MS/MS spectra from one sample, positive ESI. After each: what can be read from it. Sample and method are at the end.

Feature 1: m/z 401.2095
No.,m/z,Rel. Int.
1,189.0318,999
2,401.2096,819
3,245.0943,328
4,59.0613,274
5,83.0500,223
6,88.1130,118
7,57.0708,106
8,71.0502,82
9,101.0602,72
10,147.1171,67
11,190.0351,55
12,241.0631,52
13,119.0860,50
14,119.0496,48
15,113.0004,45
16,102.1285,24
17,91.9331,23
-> Best ion formula, uncertain: C20H34O6P+. RT = 2.4 min

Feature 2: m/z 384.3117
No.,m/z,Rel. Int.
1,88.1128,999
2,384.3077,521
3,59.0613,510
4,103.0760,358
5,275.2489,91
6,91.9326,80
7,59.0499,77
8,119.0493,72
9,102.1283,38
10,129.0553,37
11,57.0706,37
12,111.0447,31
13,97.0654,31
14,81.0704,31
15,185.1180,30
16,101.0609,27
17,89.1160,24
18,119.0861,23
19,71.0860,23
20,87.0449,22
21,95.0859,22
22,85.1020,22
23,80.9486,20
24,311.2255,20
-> Best ion formula, uncertain: C20H43NNaO4+. Another ion of the same compound would help confirm this. RT = 2.5 min

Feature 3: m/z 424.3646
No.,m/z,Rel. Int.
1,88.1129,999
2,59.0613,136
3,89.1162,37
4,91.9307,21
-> Best ion formula, uncertain: C22H50NO6+. Another ion of the same compound would help confirm this. RT = 2.4 min

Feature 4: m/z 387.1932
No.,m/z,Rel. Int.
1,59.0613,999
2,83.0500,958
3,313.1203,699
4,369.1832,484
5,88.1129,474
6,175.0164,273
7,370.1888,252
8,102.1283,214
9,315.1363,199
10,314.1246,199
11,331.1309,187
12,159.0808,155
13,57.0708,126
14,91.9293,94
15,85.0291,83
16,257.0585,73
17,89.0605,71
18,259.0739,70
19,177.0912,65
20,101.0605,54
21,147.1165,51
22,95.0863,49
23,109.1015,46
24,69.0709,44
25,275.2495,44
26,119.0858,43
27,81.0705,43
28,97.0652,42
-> Precursor loses H2O to 369.1832, C4H8 to 331.1309. Best ion formula, uncertain: C21H27N2O5+. A better scan would help confirm this. RT = 2.5 min

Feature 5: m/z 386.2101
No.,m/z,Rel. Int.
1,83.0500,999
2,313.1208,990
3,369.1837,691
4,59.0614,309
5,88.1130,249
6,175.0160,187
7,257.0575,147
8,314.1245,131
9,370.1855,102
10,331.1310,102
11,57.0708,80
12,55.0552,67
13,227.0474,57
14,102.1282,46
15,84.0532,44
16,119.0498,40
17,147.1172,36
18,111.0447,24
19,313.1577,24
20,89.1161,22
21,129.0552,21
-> Precursor loses NH3 to 369.1837. Fragment formulas: 369.1837 C19H30O5P+, 313.1208 C15H22O5P+, 175.0160 C6H8O4P+, 83.0500 C5H7O+. Best ion formula, uncertain: C19H33NO5P+. RT = 2.4 min

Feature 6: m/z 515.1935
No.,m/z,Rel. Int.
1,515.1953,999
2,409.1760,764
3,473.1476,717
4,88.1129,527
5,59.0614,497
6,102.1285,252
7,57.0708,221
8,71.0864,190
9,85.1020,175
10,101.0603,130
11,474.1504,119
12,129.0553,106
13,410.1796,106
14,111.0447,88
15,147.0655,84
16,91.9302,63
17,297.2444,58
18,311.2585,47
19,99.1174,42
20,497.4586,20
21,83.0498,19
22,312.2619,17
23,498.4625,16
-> Precursor loses C3H6 to 473.1476. Best ion formula, uncertain: C22H38NaO8P2+. Another ion of the same compound would help confirm this. RT = 2.4 min

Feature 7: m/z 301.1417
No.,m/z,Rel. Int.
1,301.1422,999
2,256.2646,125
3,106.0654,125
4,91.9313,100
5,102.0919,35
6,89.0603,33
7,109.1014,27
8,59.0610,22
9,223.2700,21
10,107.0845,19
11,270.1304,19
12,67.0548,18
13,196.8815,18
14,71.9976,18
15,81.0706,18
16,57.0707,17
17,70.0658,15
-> Low-mass fragments fit 89.0603 C4H9O2+, 81.0706 C6H9+, 67.0548 C5H7+, 59.0610 C2H7N2+, 57.0707 C4H9+. Often a marker: 89.0603 (polyethylene glycol unit); isomers are possible. RT = 2.4 min

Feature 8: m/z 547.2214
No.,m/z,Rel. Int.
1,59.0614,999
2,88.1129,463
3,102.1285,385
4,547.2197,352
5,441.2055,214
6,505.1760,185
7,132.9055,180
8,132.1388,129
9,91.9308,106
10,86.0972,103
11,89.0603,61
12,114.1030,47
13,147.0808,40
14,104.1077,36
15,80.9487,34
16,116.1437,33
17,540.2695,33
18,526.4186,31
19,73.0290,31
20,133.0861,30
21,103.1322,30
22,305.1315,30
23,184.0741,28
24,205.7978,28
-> Precursor loses C3H6 to 505.1760. Low-mass fragments fit 132.1388 C7H18NO+, 102.1285 C6H16N+, 88.1129 C5H14N+, 86.0972 C5H12N+, 59.0614 C2H7N2+. RT = 2.4 min

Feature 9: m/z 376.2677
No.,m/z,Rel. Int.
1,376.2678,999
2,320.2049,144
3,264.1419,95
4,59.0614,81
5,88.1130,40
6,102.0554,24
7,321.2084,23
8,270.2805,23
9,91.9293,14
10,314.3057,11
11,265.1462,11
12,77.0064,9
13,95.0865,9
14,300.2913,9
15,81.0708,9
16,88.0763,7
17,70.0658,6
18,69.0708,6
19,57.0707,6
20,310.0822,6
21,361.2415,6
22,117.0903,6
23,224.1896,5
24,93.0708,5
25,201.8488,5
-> Precursor loses C4H8 to 320.2049. Composition C17H39NNaO6+; not identified further. Another ion of the same compound would help confirm this. RT = 2.4 min

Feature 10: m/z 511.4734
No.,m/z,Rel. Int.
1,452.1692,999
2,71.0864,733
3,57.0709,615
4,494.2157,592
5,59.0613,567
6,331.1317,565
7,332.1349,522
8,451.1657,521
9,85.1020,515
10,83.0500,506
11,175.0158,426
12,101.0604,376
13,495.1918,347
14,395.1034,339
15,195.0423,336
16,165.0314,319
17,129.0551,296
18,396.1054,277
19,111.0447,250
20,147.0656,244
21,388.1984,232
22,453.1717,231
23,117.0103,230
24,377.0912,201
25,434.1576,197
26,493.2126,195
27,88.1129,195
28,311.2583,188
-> Best ion formula, uncertain: C32H63O4+. Much of the strong signal is not assigned to this ion. RT = 2.4 min

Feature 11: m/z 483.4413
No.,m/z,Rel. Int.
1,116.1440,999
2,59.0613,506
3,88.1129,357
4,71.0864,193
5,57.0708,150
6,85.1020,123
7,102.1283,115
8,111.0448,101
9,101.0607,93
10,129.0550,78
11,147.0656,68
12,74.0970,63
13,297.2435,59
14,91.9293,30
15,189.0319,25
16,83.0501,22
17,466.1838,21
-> Best ion formula, uncertain: C30H59O4+. A better scan would help confirm this. Much of the strong signal is not assigned to this ion. RT = 2.4 min

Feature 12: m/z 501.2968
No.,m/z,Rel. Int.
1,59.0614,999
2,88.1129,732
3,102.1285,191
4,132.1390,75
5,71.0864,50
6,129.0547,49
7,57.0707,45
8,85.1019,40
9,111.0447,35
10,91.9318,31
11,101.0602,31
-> Low-mass fragments fit 132.1390 C7H18NO+, 102.1285 C6H16N+, 88.1129 C5H14N+, 59.0614 C2H7N2+. Candidate ion formulas, none certain: C28H41N2O6+, score 0.16. RT = 2.4 min

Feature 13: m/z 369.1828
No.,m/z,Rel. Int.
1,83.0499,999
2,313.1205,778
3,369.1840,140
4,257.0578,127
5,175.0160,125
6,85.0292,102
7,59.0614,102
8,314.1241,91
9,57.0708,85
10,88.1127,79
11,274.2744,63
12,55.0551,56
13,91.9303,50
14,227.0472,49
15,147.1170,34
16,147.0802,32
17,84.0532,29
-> Precursor loses C4H8 to 313.1205. Best ion formula, uncertain: C21H25N2O4+. A better scan would help confirm this. RT = 2.4 min

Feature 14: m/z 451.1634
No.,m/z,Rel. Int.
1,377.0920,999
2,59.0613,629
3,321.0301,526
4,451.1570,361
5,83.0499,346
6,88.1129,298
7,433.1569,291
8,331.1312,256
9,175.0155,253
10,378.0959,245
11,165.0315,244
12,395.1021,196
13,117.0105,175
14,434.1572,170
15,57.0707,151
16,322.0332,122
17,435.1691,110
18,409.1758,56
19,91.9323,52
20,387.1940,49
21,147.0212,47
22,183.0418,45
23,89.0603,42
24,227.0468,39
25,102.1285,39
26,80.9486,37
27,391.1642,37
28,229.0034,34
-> Precursor loses H2O to 433.1569, C4H8 to 395.1021. Low-mass fragments fit 88.1129 C5H14N+, 59.0613 C2H7N2+, 57.0707 C4H9+. Candidate ion formulas, none certain: C23H23N4O6+, score 0.11. RT = 2.4 min

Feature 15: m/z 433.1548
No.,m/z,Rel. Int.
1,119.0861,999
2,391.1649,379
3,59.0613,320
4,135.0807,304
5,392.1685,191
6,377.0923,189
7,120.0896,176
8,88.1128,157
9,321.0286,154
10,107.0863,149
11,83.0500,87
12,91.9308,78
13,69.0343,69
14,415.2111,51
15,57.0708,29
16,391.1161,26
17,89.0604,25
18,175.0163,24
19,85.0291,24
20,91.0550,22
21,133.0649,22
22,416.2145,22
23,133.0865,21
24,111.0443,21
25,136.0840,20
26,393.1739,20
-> Precursor loses C4H8 to 377.0923. Low-mass fragments fit 119.0861 C9H11+, 107.0863 C8H11+, 88.1128 C5H14N+, 59.0613 C2H7N2+. RT = 2.4 min

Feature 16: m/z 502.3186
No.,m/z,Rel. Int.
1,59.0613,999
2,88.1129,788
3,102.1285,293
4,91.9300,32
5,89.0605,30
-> Low-mass fragments fit 102.1285 C6H16N+, 88.1129 C5H14N+, 59.0613 C2H7N2+. RT = 2.5 min

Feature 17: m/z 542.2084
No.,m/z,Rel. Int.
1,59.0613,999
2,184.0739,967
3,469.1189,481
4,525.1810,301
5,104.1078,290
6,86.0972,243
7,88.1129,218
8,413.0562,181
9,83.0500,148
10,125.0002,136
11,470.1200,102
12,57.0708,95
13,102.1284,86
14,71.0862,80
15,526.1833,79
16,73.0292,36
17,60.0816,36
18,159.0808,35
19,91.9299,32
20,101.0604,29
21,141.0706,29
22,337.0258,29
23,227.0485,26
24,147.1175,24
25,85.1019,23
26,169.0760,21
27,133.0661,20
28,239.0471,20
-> Best ion formula, uncertain: C25H38NO8P2+. RT = 2.5 min

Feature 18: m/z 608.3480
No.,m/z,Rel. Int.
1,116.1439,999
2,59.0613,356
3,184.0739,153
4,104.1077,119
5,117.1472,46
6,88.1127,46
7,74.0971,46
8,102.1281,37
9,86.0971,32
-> Low-mass fragments fit 116.1439 C7H18N+, 104.1077 C5H14NO+, 59.0613 C2H7N2+. RT = 2.4 min

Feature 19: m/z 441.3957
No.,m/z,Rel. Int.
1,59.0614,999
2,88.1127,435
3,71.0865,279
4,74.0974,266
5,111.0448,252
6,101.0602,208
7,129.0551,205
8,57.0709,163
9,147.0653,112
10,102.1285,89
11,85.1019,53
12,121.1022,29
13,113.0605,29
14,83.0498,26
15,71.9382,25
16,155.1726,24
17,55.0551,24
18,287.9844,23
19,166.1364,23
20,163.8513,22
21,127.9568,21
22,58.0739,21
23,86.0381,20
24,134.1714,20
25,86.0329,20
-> Peaks explained: 111.0448 C6H7O2+, 101.0602 C5H9O2+, 71.0865 C5H11+. C27H53O4+; most likely C27H52O4 as [M+H]+. No structure assigned. Much of the strong signal is not assigned to this ion. RT = 2.5 min

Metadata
Organism or sample type: Homo sapiens
MS platform: Q-Exactive
Preparation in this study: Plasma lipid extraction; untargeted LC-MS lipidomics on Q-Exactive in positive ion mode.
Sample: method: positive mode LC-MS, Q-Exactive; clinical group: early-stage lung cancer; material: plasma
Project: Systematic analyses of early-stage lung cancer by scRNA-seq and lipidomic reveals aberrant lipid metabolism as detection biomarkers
